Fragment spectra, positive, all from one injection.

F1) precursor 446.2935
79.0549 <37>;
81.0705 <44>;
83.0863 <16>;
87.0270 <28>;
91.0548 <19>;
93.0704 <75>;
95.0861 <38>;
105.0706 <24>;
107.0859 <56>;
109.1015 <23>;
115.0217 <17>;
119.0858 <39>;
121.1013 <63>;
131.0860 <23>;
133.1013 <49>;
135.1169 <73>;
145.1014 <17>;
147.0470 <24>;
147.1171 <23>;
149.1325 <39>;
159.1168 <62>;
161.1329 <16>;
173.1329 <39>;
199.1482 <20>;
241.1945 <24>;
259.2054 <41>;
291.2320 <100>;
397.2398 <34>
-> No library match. No confident formula. Low-mass fragments fit 173.1329 C13H17+, 161.1329 C12H17+, 149.1325 C11H17+, 147.1171 C11H15+, 145.1014 C11H13+, 135.1169 C10H15+, 133.1013 C10H13+, 131.0860 C10H11+, 121.1013 C9H13+, 119.0858 C9H11+, 109.1015 C8H13+, 107.0859 C8H11+, 105.0706 C8H9+, 95.0861 C7H11+, 93.0704 C7H9+, 91.0548 C7H7+, 83.0863 C6H11+, 81.0705 C6H9+, 79.0549 C6H7+. RT = 662 s

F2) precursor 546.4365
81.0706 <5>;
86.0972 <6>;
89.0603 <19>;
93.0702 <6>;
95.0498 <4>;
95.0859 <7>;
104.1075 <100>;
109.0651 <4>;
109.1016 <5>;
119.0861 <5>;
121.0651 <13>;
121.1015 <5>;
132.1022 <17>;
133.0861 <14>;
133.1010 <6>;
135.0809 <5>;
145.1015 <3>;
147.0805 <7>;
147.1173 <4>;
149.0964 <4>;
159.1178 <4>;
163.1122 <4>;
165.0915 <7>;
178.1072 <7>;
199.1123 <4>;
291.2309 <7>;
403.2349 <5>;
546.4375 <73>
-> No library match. Tentative formulas, best first: C30H60NO7+, score 0.77. Under C30H60NO7+: assigned ions: 178.1072 C7H16NO4+, 165.0915 C10H13O2+, 159.1178 C12H15+, 149.0964 C10H13O+, 147.1173 C11H15+, 147.0805 C10H11O+, 135.0809 C9H11O+, 133.1010 C10H13+, 121.1015 C9H13+, 121.0651 C8H9O+, 119.0861 C9H11+, 109.1016 C8H13+, 95.0859 C7H11+, 93.0702 C7H9+, 81.0706 C6H9+. RT = 643 s

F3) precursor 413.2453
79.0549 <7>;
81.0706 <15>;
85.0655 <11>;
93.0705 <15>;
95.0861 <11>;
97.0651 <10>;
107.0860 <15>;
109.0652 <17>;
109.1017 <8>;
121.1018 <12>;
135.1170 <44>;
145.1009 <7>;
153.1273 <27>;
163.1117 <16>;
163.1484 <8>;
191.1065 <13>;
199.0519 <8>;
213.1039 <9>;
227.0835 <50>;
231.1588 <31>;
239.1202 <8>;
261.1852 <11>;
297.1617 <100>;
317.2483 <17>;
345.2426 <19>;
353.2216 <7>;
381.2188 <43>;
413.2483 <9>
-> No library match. Tentative formulas, best first: C22H38O5P+, score 0.83. If right, neutral C22H37O5P, [M+H]+. Under C22H38O5P+: fragments: 381.2188 C21H34O4P+, 317.2483 C21H33O2+, 297.1617 C16H26O3P+, 261.1852 C17H25O2+, 227.0835 C11H16O3P+, 199.0519 C9H12O3P+, 191.1065 C12H15O2+, 163.1484 C12H19+, 163.1117 C11H15O+, 153.1273 C10H17O+, 145.1009 C11H13+, 135.1170 C10H15+, 121.1018 C9H13+, 109.1017 C8H13+, 109.0652 C7H9O+, 107.0860 C8H11+, 97.0651 C6H9O+, 95.0861 C7H11+, 93.0705 C7H9+, 85.0655 C5H9O+, 81.0706 C6H9+, 79.0549 C6H7+. RT = 675 s

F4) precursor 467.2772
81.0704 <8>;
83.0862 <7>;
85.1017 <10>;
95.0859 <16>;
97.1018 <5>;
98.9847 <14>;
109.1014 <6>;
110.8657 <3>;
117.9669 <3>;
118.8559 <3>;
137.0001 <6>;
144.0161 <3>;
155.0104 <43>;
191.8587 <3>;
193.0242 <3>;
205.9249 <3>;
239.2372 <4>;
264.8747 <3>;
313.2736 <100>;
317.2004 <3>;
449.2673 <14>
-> Best ion formula, uncertain: C22H44O8P+. RT = 785 s

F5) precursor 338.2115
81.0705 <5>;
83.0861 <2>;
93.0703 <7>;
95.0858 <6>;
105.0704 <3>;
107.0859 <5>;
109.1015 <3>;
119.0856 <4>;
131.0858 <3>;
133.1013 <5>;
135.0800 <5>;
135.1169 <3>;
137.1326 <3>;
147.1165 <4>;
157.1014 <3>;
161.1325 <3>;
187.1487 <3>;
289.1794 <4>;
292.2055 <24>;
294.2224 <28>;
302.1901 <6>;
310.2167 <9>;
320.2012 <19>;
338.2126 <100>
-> Best ion formula, uncertain: C22H28NO2+. This scan alone may not settle the call. (p = 0.77). RT = 643 s.
Assigned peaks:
338.2126 = C22H28NO2+ precursor
320.2012 = C22H26NO+ (H2O lost)
310.2167 = C21H28NO+ (CO lost)
294.2224 = C21H28N+ (CO2 lost)
187.1487 = C14H19+ (C8H9NO2 lost)
161.1325 = C12H17+ (C10H11NO2 lost)
157.1014 = C12H13+ (C10H15NO2 lost)
147.1165 = C11H15+ (C11H13NO2 lost)
137.1326 = C10H17+
135.1169 = C10H15+
135.0800 = C9H11O+
133.1013 = C10H13+
131.0858 = C10H11+
119.0856 = C9H11+
109.1015 = C8H13+
107.0859 = C8H11+
105.0704 = C8H9+
95.0858 = C7H11+
93.0703 = C7H9+
83.0861 = C6H11+
81.0705 = C6H9+

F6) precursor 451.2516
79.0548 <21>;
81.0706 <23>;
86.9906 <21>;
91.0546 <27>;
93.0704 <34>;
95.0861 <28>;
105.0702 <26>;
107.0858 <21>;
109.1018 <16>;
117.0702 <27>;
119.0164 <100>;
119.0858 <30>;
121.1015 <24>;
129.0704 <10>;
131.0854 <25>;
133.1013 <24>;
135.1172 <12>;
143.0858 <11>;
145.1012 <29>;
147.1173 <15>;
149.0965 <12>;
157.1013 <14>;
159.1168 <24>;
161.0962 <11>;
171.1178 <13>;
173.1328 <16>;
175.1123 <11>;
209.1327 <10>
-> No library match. Tentative formulas, best first: C25H39O5S+, score 0.84. If right, neutral C25H38O5S, [M+H]+. Under C25H39O5S+: peaks explained: 209.1327 C16H17+, 175.1123 C12H15O+, 173.1328 C13H17+, 171.1178 C13H15+, 161.0962 C11H13O+, 159.1168 C12H15+, 157.1013 C12H13+, 149.0965 C10H13O+, 147.1173 C11H15+, 145.1012 C11H13+, 143.0858 C11H11+, 135.1172 C10H15+, 133.1013 C10H13+, 131.0854 C10H11+, 129.0704 C10H9+, 121.1015 C9H13+, 119.0858 C9H11+, 119.0164 C4H7O2S+, 117.0702 C9H9+, 109.1018 C8H13+, 107.0858 C8H11+, 105.0702 C8H9+, 95.0861 C7H11+, 93.0704 C7H9+, 91.0546 C7H7+, 86.9906 C3H3OS+, 81.0706 C6H9+, 79.0548 C6H7+. RT = 645 s

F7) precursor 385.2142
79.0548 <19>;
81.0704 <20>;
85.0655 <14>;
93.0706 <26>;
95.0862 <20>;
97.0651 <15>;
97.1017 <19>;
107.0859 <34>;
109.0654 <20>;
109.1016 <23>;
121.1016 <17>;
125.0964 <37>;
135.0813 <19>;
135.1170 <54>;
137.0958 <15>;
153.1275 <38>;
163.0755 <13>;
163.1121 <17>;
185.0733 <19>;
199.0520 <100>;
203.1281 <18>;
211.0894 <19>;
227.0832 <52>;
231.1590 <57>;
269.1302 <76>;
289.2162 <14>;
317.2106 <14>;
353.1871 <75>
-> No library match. No confident formula. Low-mass fragments fit 163.1121 C11H15O+, 153.1275 C10H17O+, 135.1170 C10H15+, 135.0813 C9H11O+, 125.0964 C8H13O+, 121.1016 C9H13+, 109.1016 C8H13+, 109.0654 C7H9O+, 107.0859 C8H11+, 97.1017 C7H13+, 97.0651 C6H9O+, 95.0862 C7H11+, 93.0706 C7H9+, 85.0655 C5H9O+, 81.0704 C6H9+, 79.0548 C6H7+. RT = 660 s

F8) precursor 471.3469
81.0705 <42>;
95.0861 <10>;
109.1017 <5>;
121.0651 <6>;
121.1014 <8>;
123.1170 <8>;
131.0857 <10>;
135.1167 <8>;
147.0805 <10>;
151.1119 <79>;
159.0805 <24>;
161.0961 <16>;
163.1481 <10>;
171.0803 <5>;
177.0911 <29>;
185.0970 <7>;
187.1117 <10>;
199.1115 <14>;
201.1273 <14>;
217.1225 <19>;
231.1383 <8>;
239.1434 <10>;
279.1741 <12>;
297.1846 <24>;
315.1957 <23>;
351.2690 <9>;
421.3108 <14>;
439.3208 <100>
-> C30H47O4+; most likely C30H46O4 as [M+H]+. No structure assigned. (p = 0.85). RT = 668 s.
Assigned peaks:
439.3208 = C29H43O3+ (CH4O lost)
421.3108 = C29H41O2+ (CH6O2 lost)
351.2690 = C25H35O+ (C5H12O3 lost)
315.1957 = C20H27O3+ (C10H20O lost)
239.1434 = C17H19O+
231.1383 = C15H19O2+
217.1225 = C14H17O2+
201.1273 = C14H17O+
199.1115 = C14H15O+
187.1117 = C13H15O+
185.0970 = C13H13O+
177.0911 = C11H13O2+
171.0803 = C12H11O+
163.1481 = C12H19+
161.0961 = C11H13O+
159.0805 = C11H11O+
151.1119 = C10H15O+
147.0805 = C10H11O+
135.1167 = C10H15+
131.0857 = C10H11+
123.1170 = C9H15+
121.1014 = C9H13+
121.0651 = C8H9O+
109.1017 = C8H13+
95.0861 = C7H11+
81.0705 = C6H9+

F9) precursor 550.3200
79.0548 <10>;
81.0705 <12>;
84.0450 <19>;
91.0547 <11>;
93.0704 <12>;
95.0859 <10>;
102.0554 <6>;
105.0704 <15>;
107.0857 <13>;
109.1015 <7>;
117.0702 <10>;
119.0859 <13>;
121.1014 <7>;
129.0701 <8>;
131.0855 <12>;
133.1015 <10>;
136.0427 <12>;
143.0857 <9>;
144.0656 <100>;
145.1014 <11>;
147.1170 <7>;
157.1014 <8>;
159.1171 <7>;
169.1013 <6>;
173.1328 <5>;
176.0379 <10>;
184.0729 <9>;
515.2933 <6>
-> Best ion formula, uncertain: C30H48NO6S+. The call may need more than this one scan. (p = 0.66). RT = 648 s.
Assigned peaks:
176.0379 = C6H10NO3S+
173.1328 = C13H17+
169.1013 = C13H13+
159.1171 = C12H15+
157.1014 = C12H13+
147.1170 = C11H15+
145.1014 = C11H13+
144.0656 = C6H10NO3+
143.0857 = C11H11+
136.0427 = C4H10NO2S+
133.1015 = C10H13+
131.0855 = C10H11+
129.0701 = C10H9+
121.1014 = C9H13+
119.0859 = C9H11+
117.0702 = C9H9+
109.1015 = C8H13+
107.0857 = C8H11+
105.0704 = C8H9+
102.0554 = C4H8NO2+
95.0859 = C7H11+
93.0704 = C7H9+
91.0547 = C7H7+
84.0450 = C4H6NO+
81.0705 = C6H9+
79.0548 = C6H7+

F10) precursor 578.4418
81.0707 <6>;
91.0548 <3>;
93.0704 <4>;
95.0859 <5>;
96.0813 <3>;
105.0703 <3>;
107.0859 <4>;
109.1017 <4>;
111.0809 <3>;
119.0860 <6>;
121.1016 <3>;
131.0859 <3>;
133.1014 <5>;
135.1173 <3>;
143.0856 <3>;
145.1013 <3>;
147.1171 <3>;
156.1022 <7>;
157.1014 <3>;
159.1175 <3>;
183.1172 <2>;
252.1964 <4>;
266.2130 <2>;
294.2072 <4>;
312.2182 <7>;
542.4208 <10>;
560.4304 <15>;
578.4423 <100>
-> The ion is C34H60NO6+. (p = 0.99). RT = 644 s.
Assigned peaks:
578.4423 = C34H60NO6+ precursor
542.4208 = C34H56NO4+ (2 H2O lost)
312.2182 = C17H30NO4+
294.2072 = C17H28NO3+
266.2130 = C16H28NO2+
252.1964 = C15H26NO2+
183.1172 = C14H15+
159.1175 = C12H15+
157.1014 = C12H13+
156.1022 = C8H14NO2+
147.1171 = C11H15+
145.1013 = C11H13+
143.0856 = C11H11+
135.1173 = C10H15+
133.1014 = C10H13+
131.0859 = C10H11+
121.1016 = C9H13+
119.0860 = C9H11+
111.0809 = C7H11O+
109.1017 = C8H13+
107.0859 = C8H11+
105.0703 = C8H9+
96.0813 = C6H10N+
95.0859 = C7H11+
93.0704 = C7H9+
91.0548 = C7H7+
81.0707 = C6H9+

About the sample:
Source given for the study: environmental samples
Acquired on: Q Exactive
Study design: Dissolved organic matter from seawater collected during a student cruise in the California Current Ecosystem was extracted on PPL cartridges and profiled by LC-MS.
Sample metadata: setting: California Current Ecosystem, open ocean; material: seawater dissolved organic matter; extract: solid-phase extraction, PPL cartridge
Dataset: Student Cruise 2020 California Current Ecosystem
